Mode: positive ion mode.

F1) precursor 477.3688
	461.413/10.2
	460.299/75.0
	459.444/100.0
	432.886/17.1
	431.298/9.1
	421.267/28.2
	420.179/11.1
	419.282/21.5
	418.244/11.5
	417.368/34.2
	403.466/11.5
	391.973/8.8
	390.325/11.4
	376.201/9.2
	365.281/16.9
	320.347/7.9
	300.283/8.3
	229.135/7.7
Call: Tentative composition C28H49N2O4+. Another ion of the same compound would help confirm this. Some main peaks are unassigned, so the spectrum may be mixed. Observed at 38.2 min.

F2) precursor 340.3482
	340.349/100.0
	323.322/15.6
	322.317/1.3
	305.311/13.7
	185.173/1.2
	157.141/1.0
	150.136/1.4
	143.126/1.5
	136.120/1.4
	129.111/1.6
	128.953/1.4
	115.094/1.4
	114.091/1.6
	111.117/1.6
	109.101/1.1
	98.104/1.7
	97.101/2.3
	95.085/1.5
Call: Precursor loses NH3 to 323.322, H2O + NH3 to 305.311. Low-mass fragments fit 114.091 C6H12NO+, 111.117 C8H15+, 109.101 C8H13+, 97.101 C7H13+, 95.085 C7H11+. Observed at 38.6 min.

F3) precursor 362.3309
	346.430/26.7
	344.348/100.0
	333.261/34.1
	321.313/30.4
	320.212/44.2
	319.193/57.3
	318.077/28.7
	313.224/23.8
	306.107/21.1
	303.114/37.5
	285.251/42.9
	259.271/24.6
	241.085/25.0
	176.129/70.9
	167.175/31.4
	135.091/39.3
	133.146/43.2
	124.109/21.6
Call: Low-mass fragments fit 135.091 C8H11N2+. Observed at 39.0 min.

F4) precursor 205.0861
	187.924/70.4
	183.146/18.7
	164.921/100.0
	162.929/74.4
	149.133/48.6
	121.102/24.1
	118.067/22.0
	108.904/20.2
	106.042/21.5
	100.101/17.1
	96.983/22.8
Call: Likely inorganic or metal-containing ion. This scan alone may not settle the call. Observed at 40.8 min.

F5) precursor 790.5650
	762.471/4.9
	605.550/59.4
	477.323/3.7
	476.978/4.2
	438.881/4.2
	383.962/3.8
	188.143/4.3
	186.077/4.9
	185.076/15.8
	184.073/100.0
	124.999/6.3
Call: Ion C42H81NO10P+, likely [M+H]+ of C42H80NO10P; structure open. Observed at 41.0 min.
Fragment ions: 124.999 = C2H6O4P+ | 184.073 = C5H15NO4P+ | 188.143 = C13H18N+ | 605.550 = C39H73O4+

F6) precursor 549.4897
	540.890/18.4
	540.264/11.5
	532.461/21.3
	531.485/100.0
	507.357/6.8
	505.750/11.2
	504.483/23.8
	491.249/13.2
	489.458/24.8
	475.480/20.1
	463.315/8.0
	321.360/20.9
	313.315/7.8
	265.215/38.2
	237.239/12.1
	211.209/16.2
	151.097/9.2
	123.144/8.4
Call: Tentative composition C35H65O4+. This scan alone may not settle the call. Observed at 42.2 min.

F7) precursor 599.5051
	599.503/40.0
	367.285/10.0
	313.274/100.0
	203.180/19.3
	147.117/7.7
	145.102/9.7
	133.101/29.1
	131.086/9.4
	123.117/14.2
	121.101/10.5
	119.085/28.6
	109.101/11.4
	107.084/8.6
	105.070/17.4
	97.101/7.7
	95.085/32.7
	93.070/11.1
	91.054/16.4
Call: Tentative composition C39H67O4+. Observed at 44.2 min.
Fragment ions: 91.054 = C7H7+ | 93.070 = C7H9+ | 95.085 = C7H11+ | 97.101 = C7H13+ | 105.070 = C8H9+ | 109.101 = C8H13+ | 119.085 = C9H11+ | 121.101 = C9H13+ | 123.117 = C9H15+ | 131.086 = C10H11+ | 133.101 = C10H13+ | 145.102 = C11H13+ | 147.117 = C11H15+ | 203.180 = C15H23+ | 313.274 = C19H37O3+ | 367.285 = C22H39O4+ | 599.503 = C39H67O4+ precursor

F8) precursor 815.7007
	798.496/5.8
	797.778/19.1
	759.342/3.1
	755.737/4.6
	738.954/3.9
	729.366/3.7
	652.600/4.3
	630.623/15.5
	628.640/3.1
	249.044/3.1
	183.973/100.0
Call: Tentative composition C47H96N2O6P+. Some main peaks are unassigned, so the spectrum may be mixed. Observed at 44.3 min.

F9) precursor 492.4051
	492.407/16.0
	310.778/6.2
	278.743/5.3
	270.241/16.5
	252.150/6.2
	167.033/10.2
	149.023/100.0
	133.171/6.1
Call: Tentative composition C30H54NO4+. Observed at 45.9 min.
Fragment ions: 149.023 = C8H5O3+ | 492.407 = C30H54NO4+ precursor
Structure candidates for C30H50O4 [M+NH4]+, most likely first: Diundecyl phthalate, CCCCCCCCCCCOC(=O)c1ccccc1C(=O)OCCCCCCCCCCC: 30% | bis(9-methyldecyl) benzene-1,2-dicarboxylate, CC(C)CCCCCCCCOC(=O)c1ccccc1C(=O)OCCCCCCCCC(C)C: 3% | something else: 67%

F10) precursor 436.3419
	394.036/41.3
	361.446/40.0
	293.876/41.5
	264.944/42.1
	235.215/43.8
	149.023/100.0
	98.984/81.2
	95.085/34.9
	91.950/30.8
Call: Tentative composition C26H46NO4+. Observed at 47.0 min.

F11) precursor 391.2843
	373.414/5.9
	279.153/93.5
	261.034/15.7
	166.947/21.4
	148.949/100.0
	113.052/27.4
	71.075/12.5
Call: Tentative composition C24H39O4+. This scan alone may not settle the call. Some main peaks are unassigned, so the spectrum may be mixed. Observed at 48.0 min.

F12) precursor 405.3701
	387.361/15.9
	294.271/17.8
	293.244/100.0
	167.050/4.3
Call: Precursor loses H2O to 387.361. Candidate ion formulas, none certain: C22H49N2O4+ (score 0.15, explains 36%). Observed at 48.6 min.

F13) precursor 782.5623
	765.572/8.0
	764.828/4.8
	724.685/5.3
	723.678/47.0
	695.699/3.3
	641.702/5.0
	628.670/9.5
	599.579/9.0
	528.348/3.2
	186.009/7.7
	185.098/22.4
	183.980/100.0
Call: Tentative composition C42H82NNaO8P+. Another ion of the same compound would help confirm this. Observed at 51.3 min.
Fragment ions: 599.579 = C41H75O2+

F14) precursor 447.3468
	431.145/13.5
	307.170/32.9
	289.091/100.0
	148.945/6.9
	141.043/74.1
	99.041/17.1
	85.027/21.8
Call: Tentative composition C28H47O4+. This scan alone may not settle the call. Some main peaks are unassigned, so the spectrum may be mixed. Observed at 51.7 min.

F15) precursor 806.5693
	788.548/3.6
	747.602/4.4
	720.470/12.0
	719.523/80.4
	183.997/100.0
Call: Tentative composition C46H81NO8P+. This scan alone may not settle the call. Some main peaks are unassigned, so the spectrum may be mixed. Observed at 51.8 min.

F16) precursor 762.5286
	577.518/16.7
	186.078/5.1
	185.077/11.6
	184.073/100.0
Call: Ion C40H77NO10P+, likely [M+H]+ of C40H76NO10P; structure open. Observed at 53.1 min.
Fragment ions: 184.073 = C5H15NO4P+ | 577.518 = C37H69O4+

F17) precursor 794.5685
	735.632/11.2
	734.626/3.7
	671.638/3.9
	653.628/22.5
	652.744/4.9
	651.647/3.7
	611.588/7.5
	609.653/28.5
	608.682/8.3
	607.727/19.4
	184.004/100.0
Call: Tentative composition C45H81NO8P+. Observed at 54.3 min.

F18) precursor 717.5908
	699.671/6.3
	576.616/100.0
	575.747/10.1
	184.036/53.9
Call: Tentative composition C40H82N2O6P+. Observed at 55.4 min.

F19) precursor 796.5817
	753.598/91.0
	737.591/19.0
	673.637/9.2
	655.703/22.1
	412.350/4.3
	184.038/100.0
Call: Tentative composition C45H83NO8P+. This scan alone may not settle the call. Observed at 56.2 min.

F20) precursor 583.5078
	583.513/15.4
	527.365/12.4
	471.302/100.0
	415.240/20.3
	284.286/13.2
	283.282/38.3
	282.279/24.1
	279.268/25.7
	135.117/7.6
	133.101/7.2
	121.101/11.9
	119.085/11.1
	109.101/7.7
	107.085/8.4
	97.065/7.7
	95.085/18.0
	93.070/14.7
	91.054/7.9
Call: Low-mass fragments fit 135.117 C10H15+, 133.101 C10H13+, 121.101 C9H13+, 119.085 C9H11+, 109.101 C8H13+, 107.085 C8H11+, 95.085 C7H11+, 93.070 C7H9+, 91.054 C7H7+. Observed at 56.4 min.

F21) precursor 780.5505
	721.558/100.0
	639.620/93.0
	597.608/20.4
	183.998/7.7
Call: Tentative composition C42H80NNaO8P+. Observed at 56.5 min.

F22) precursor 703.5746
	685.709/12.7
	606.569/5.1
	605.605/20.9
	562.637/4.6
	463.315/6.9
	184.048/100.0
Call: Tentative composition C39H80N2O6P+. Observed at 56.6 min.

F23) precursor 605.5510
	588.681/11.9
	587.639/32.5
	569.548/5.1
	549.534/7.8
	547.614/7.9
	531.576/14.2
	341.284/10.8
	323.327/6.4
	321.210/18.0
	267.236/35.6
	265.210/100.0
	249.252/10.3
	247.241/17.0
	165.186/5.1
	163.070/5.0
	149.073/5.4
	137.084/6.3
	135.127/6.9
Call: The ion is C39H73O4+. This scan alone may not settle the call. Observed at 56.6 min.

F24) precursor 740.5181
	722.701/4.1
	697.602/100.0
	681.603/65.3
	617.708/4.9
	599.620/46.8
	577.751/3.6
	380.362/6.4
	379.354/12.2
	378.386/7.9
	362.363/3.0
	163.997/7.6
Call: The ion is C39H76NNaO8P+. This scan alone may not settle the call. Some main peaks are unassigned, so the spectrum may be mixed. Observed at 57.3 min.

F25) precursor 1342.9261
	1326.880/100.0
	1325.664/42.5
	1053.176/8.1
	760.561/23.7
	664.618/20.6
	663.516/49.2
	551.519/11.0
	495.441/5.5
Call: Tentative composition C84H130NO8P2+. Another ion of the same compound would help confirm this. Some main peaks are unassigned, so the spectrum may be mixed. Observed at 59.3 min.

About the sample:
Organism or sample type: Homo sapiens
Acquired on: LTQ Orbitrap Velos
Preparation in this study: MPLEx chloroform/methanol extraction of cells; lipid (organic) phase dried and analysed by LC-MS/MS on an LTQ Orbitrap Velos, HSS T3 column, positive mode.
Time: 12 h
Material: primary lung fibroblasts
Treatment: mock infection (no virus)
Method: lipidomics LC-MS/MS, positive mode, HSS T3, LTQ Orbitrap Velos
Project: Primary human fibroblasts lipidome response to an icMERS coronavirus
